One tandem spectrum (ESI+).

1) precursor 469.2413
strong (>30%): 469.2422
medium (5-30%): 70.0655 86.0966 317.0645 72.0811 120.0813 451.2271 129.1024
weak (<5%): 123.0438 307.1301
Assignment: Fragments with one fitting formula: 129.1024 C6H13N2O+, 123.0438 C7H7O2+, 120.0813 C8H10N+, 86.0966 C5H12N+, 72.0811 C4H10N+, 70.0655 C4H8N+. Candidate ion formulas, none certain: C20H33N6O7+ (score 0.19, explains 71%). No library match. Observed at 2.6 min.

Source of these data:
Source: Homo sapiens
Acquired on: Q Exactive
Study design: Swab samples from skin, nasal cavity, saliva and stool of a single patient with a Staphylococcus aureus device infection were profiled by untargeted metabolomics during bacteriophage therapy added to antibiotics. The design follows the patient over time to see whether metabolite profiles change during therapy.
This injection: time: day 32; treatment: bacteriophage therapy with antibiotics; material: saliva swab; clinical group: Staphylococcus aureus device infection; method: C18 reverse phase, positive ESI, Q Exactive; extract: methanol-water (4:1)
Study: Bacteriophage
MassIVE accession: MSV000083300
